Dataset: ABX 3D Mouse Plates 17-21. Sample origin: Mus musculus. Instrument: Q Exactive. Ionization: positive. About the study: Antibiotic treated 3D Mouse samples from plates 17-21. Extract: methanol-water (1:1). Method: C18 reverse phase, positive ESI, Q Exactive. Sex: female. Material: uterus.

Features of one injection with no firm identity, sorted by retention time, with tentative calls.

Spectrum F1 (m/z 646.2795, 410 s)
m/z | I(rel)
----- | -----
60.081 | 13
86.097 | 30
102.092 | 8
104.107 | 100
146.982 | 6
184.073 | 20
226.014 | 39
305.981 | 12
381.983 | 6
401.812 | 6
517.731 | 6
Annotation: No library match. Formula: undetermined. Fragments with one fitting formula: 104.107 C5H14NO+, 102.092 C5H12NO+, 86.097 C5H12N+, 60.081 C3H10N+.

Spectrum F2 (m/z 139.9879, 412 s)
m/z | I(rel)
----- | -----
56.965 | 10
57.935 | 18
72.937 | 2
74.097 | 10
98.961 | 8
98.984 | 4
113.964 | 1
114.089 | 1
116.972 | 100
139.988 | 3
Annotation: Reads as inorganic or metal-containing ion.

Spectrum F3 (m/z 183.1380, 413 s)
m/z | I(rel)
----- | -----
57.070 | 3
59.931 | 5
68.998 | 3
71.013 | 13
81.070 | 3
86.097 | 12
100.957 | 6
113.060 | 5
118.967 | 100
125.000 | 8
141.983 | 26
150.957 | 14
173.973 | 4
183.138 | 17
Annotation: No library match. Formula: undetermined. Fragments with one fitting formula: 113.060 C6H9O2+, 71.013 C3H3O2+.

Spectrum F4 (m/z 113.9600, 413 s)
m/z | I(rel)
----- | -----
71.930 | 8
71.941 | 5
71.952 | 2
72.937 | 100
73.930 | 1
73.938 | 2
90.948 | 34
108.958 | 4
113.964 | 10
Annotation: Reads as inorganic or metal-containing ion.

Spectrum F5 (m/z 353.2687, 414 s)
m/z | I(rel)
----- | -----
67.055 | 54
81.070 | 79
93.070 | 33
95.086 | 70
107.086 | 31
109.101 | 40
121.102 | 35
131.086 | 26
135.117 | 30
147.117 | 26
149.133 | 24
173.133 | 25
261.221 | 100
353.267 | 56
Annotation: A weak lead: MG 18:3, C21H36O4, [M+H]+.
Assigned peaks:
  67.055: C5H7+
  81.070: C6H9+
  93.070: C7H9+
  95.086: C7H11+
  107.086: C8H11+
  109.101: C8H13+
  121.102: C9H13+
  131.086: C10H11+
  135.117: C10H15+
  147.117: C11H15+
  149.133: C11H17+
  173.133: C13H17+
  261.221: C18H29O+ loss of C3H8O3
  353.267: C21H37O4+ precursor

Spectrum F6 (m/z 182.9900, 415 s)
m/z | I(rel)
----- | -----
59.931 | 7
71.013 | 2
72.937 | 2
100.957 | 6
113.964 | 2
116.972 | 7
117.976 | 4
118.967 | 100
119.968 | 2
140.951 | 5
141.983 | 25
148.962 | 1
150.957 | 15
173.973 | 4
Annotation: Reads as inorganic or metal-containing ion.

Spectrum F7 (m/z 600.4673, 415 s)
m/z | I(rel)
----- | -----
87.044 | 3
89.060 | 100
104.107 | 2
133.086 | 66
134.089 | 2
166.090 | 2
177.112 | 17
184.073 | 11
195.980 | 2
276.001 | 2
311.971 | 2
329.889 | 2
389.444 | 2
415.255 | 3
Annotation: Likely Polidocanol, CCCCCCCCCCCCOCCOCCOCCOCCOCCOCCOCCOCCOCCO or a close isomer (C30H62O10, [M+NH4]+). Likely class: Organooxygen compounds.
Chance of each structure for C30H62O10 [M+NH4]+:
  Polidocanol, CCCCCCCCCCCCOCCOCCOCCOCCOCCOCCOCCOCCOCCO (0.87)
  none of these (0.13)
Assigned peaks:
  89.060: C4H9O2+
  133.086: C6H13O3+
  177.112: C8H17O4+
  184.073: C9H12O4+•

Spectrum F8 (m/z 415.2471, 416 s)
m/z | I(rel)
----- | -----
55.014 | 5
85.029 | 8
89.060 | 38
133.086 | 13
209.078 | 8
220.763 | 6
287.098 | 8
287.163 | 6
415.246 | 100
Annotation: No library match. Candidate ion formulas, none certain: C25H35O5+ 0.40. Fragments with one fitting formula: 133.086 C6H13O3+, 89.060 C4H9O2+, 85.029 C4H5O2+.

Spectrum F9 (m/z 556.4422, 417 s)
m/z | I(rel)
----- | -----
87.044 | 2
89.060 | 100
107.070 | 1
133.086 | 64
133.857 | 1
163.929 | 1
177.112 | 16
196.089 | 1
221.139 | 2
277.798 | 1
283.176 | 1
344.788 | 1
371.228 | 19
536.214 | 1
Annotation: Likely Octaethylene glycol monododecyl ether, CCCCCCCCCCCCOCCOCCOCCOCCOCCOCCOCCOCCO or a close isomer (C28H58O9, [M+NH4]+). Likely class: Organooxygen compounds.
Chance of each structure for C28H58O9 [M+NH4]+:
  Octaethylene glycol monododecyl ether, CCCCCCCCCCCCOCCOCCOCCOCCOCCOCCOCCOCCO (0.75)
  none of these (0.25)
Assigned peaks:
  89.060: C4H9O2+
  133.086: C6H13O3+
  177.112: C8H17O4+
  371.228: C16H35O9+

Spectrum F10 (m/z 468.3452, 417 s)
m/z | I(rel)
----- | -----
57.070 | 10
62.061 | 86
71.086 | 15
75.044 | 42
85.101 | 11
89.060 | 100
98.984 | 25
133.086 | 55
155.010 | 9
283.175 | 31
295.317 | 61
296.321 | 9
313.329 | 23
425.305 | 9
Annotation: A weak lead: LPE O-18:0, C23H50NO6P, [M+H]+.
Assigned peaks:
  57.070: C4H9+
  62.061: C2H8NO+
  71.086: C5H11+
  75.044: C3H7O2+
  85.101: C6H13+
  98.984: H4O4P+
  155.010: C3H8O5P+

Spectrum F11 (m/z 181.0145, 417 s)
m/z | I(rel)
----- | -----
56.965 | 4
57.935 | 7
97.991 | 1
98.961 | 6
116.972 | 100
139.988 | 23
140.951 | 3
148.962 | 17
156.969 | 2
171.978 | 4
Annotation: Reads as inorganic or metal-containing ion.

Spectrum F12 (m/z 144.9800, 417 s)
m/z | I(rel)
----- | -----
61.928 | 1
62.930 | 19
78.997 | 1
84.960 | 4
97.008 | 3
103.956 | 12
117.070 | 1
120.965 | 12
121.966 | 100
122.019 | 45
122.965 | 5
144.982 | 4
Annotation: Reads as inorganic or metal-containing ion.

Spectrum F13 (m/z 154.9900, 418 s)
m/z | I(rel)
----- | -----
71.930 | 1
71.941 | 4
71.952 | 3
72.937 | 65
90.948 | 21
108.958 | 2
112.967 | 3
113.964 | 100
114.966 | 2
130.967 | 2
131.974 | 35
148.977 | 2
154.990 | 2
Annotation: Reads as inorganic or metal-containing ion.

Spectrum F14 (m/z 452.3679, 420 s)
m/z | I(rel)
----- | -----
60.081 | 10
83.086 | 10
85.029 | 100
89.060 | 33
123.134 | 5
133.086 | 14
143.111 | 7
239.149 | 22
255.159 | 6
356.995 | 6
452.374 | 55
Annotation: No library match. Formula: undetermined. Fragments with one fitting formula: 133.086 C6H13O3+, 89.060 C4H9O2+, 85.029 C4H5O2+, 83.086 C6H11+, 60.081 C3H10N+.

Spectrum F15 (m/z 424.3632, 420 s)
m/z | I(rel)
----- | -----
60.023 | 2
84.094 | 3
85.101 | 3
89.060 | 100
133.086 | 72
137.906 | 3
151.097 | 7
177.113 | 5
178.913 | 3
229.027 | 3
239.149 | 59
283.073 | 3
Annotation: Likely Laureth-5, CCCCCCCCCCCCOCCOCCOCCOCCOCCO or a close isomer (C22H46O6, [M+NH4]+). Likely class: Organooxygen compounds.
Chance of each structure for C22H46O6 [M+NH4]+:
  Laureth-5, CCCCCCCCCCCCOCCOCCOCCOCCOCCO (0.48)
  CCCCCCCCCCC(C)OCCOCCOCCOCCOCCO (0.17)
  CCCCCCCCCC(CC)OCCOCCOCCOCCOCCO (0.09)
  CCCCCCCC(CCCC)OCCOCCOCCOCCOCCO (0.04)
  none of these (0.22)
Assigned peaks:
  151.097: C6H15O4+
  239.149: C10H23O6+
